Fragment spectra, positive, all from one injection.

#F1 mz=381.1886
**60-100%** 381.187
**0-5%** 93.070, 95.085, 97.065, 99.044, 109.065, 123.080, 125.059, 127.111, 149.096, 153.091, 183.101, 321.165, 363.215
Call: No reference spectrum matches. Formula candidates: C18H30NaO7+ 0.16; C20H29O7+ 0.11. Low-mass fragments fit 149.096 C10H13O+, 109.065 C7H9O+, 95.085 C7H11+, 93.070 C7H9+. Retention time: 238 s.

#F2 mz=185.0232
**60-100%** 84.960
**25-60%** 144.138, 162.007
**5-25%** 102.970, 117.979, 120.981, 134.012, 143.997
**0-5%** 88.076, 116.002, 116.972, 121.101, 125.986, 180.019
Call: Likely calcium adduct ion: CaC5H9N2O3+. Confidence 0.93. Retention time: 239 s.

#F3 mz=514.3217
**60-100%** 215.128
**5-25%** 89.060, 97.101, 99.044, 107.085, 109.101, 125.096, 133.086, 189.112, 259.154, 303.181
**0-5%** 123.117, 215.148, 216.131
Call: Likely formula C23H44O11 ([M+NH4]+, ion C23H48NO11+). Confidence 0.78. Retention time: 240 s.
Peaks: m/z 259.154 C13H23O5+; m/z 215.128 C11H19O4+; m/z 189.112 C9H17O4+; m/z 133.086 C6H13O3+; m/z 125.096 C8H13O+; m/z 109.101 C8H13+; m/z 107.085 C8H11+; m/z 99.044 C5H7O2+; m/z 97.101 C7H13+; m/z 89.060 C4H9O2+

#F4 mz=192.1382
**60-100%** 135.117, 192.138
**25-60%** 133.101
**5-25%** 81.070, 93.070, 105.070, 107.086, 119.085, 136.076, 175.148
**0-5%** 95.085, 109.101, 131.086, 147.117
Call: Tentative composition C12H18NO+. Confidence 0.63. Retention time: 240 s.
Peaks: m/z 192.138 C12H18NO+ precursor; m/z 147.117 C11H15+ (CH3NO lost); m/z 136.076 C8H10NO+ (C4H8 lost); m/z 135.117 C10H15+ (C2H3NO lost); m/z 133.101 C10H13+ (C2H5NO lost); m/z 131.086 C10H11+ (C2H7NO lost); m/z 119.085 C9H11+ (C3H7NO lost); m/z 109.101 C8H13+ (C4H5NO lost); m/z 107.086 C8H11+ (C4H7NO lost); m/z 105.070 C8H9+ (C4H9NO lost); m/z 95.085 C7H11+ (C5H7NO lost); m/z 93.070 C7H9+ (C5H9NO lost); m/z 81.070 C6H9+ (C6H9NO lost)

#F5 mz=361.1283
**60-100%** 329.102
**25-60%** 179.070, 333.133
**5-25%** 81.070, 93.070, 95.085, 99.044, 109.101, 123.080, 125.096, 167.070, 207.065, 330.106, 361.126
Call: Likely formula C19H20O7 ([M+H]+, ion C19H21O7+). Confidence 0.73. Retention time: 240 s.
Peaks: m/z 361.126 C19H21O7+ precursor; m/z 333.133 C18H21O6+ (CO lost); m/z 329.102 C18H17O6+ (CH4O lost); m/z 207.065 C11H11O4+ (C8H10O3 lost); m/z 179.070 C10H11O3+ (C9H10O4 lost); m/z 167.070 C9H11O3+ (C10H10O4 lost); m/z 125.096 C8H13O+; m/z 123.080 C8H11O+; m/z 109.101 C8H13+; m/z 99.044 C5H7O2+; m/z 95.085 C7H11+; m/z 93.070 C7H9+; m/z 81.070 C6H9+

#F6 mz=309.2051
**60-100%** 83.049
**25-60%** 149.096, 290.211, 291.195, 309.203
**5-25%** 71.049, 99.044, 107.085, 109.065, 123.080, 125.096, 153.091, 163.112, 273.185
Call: Likely formula C18H28O4 ([M+H]+, ion C18H29O4+). Confidence 0.80. Retention time: 242 s.
Peaks: m/z 309.203 C18H29O4+ precursor; m/z 291.195 C18H27O3+ (H2O lost); m/z 273.185 C18H25O2+ (2 H2O lost); m/z 163.112 C11H15O+ (C7H14O3 lost); m/z 153.091 C9H13O2+ (C9H16O2 lost); m/z 149.096 C10H13O+ (C8H16O3 lost); m/z 125.096 C8H13O+ (C10H16O3 lost); m/z 123.080 C8H11O+ (C10H18O3 lost); m/z 109.065 C7H9O+; m/z 107.085 C8H11+; m/z 99.044 C5H7O2+; m/z 83.049 C5H7O+; m/z 71.049 C4H7O+

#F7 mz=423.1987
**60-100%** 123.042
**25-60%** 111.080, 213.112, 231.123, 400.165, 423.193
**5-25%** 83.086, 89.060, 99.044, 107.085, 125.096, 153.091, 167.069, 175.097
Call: Tentative composition C20H32NaO8+. Confidence 0.59. Retention time: 242 s.
Peaks: m/z 231.123 C11H19O5+ (C9H13NaO3 lost); m/z 213.112 C11H17O4+; m/z 175.097 C8H15O4+; m/z 153.091 C9H13O2+; m/z 125.096 C8H13O+; m/z 123.042 C5H8NaO2+; m/z 111.080 C7H11O+; m/z 107.085 C8H11+; m/z 99.044 C5H7O2+; m/z 89.060 C4H9O2+; m/z 83.086 C6H11+

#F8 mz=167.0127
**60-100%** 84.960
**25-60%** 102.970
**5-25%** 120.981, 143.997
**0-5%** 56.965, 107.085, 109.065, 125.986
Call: Likely inorganic or metal-containing ion. Confidence 0.80. Retention time: 244 s.

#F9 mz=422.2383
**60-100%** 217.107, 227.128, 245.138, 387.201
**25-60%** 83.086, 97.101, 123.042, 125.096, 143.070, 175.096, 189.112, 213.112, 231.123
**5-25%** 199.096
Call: Tentative composition C19H36NO9+. Retention time: 244 s.
Peaks: m/z 387.201 C19H31O8+ (H2O + NH3 lost); m/z 245.138 C12H21O5+ (C7H15NO4 lost); m/z 231.123 C11H19O5+ (C8H17NO4 lost); m/z 227.128 C12H19O4+ (C7H17NO5 lost); m/z 217.107 C10H17O5+; m/z 213.112 C11H17O4+; m/z 199.096 C10H15O4+; m/z 189.112 C9H17O4+; m/z 175.096 C8H15O4+; m/z 143.070 C7H11O3+; m/z 125.096 C8H13O+; m/z 97.101 C7H13+; m/z 83.086 C6H11+

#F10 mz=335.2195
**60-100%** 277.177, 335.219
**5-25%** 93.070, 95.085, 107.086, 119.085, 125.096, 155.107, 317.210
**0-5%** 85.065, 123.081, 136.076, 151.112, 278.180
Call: Likely formula C18H32O4 ([M+Na]+, ion C18H32NaO4+). This scan alone may not settle the call. Confidence 0.90. Retention time: 244 s.
Peaks: m/z 335.219 C18H32NaO4+ precursor; m/z 317.210 C18H30NaO3+ (H2O lost); m/z 277.177 C15H26NaO3+ (C3H6O lost); m/z 155.107 C9H15O2+ (C9H17NaO2 lost); m/z 151.112 C10H15O+ (C8H17NaO3 lost); m/z 125.096 C8H13O+; m/z 123.081 C8H11O+; m/z 119.085 C9H11+; m/z 107.086 C8H11+; m/z 95.085 C7H11+; m/z 93.070 C7H9+; m/z 85.065 C5H9O+

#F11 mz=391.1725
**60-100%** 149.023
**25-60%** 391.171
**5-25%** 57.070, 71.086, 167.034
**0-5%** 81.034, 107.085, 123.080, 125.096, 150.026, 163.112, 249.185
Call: Tentative composition C19H28NaO7+. Confidence 0.52. Retention time: 245 s.
Peaks: m/z 391.171 C19H28NaO7+ precursor; m/z 249.185 C16H25O2+ (C3H3NaO5 lost); m/z 167.034 C8H7O4+; m/z 149.023 C8H5O3+; m/z 71.086 C5H11+; m/z 57.070 C4H9+

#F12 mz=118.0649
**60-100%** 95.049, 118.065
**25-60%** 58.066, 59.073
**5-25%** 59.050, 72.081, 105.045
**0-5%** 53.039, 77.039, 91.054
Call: Ion formula C8H8N+; adduct and structure open. Retention time: 246 s.

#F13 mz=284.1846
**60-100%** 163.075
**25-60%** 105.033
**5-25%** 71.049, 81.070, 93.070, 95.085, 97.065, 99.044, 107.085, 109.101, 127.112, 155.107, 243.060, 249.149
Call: Tentative composition C15H26NO4+. Confidence 0.60. Retention time: 246 s.
Peaks: m/z 249.149 C15H21O3+ (H2O + NH3 lost); m/z 155.107 C9H15O2+ (C6H11NO2 lost); m/z 127.112 C8H15O+ (C7H11NO3 lost); m/z 109.101 C8H13+ (C7H13NO4 lost); m/z 107.085 C8H11+ (C7H15NO4 lost); m/z 105.033 C7H5O+ (C8H21NO3 lost); m/z 99.044 C5H7O2+ (C10H19NO2 lost); m/z 97.065 C6H9O+ (C9H17NO3 lost); m/z 95.085 C7H11+ (C8H15NO4 lost); m/z 93.070 C7H9+ (C8H17NO4 lost); m/z 81.070 C6H9+; m/z 71.049 C4H7O+

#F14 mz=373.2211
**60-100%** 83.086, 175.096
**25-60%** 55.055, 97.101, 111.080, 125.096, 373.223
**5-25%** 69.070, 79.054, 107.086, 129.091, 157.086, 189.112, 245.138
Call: Tentative composition C19H33O7+. Confidence 0.88. Retention time: 247 s.
Peaks: m/z 373.223 C19H33O7+ precursor; m/z 245.138 C12H21O5+ (C7H12O2 lost); m/z 189.112 C9H17O4+ (C10H16O3 lost); m/z 175.096 C8H15O4+ (C11H18O3 lost); m/z 157.086 C8H13O3+; m/z 129.091 C7H13O2+; m/z 125.096 C8H13O+; m/z 111.080 C7H11O+; m/z 107.086 C8H11+; m/z 97.101 C7H13+; m/z 83.086 C6H11+; m/z 79.054 C6H7+; m/z 69.070 C5H9+; m/z 55.055 C4H7+

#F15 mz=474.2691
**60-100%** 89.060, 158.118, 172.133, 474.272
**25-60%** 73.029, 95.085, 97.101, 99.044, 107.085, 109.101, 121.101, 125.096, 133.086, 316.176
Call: Tentative composition C23H40NO9+. Confidence 0.60. Retention time: 248 s.
Peaks: m/z 474.272 C23H40NO9+ precursor; m/z 316.176 C15H26NO6+ (C8H14O3 lost); m/z 172.133 C9H18NO2+; m/z 158.118 C8H16NO2+; m/z 133.086 C6H13O3+; m/z 125.096 C8H13O+; m/z 121.101 C9H13+; m/z 109.101 C8H13+; m/z 107.085 C8H11+; m/z 99.044 C5H7O2+; m/z 97.101 C7H13+; m/z 95.085 C7H11+; m/z 89.060 C4H9O2+; m/z 73.029 C3H5O2+
Ranked candidates for C23H39NO9 [M+H]+: C=C1CC(OC)(C(O)C(=O)NC2OCOC3C2OC(CCO)C(C)(C)C3OC)OC(C)C1C, p=8%; C=C1CC(OC)(C(O)C(=O)NC=C2OC(CC(O)CO)C(C)(C)C(OC)C2O)OC(C)C1C, p=4%; something else, p=88%

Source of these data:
Acquired on: Q Exactive
Run type: blank
Method: C18 RP-UHPLC Q Exactive positive
Data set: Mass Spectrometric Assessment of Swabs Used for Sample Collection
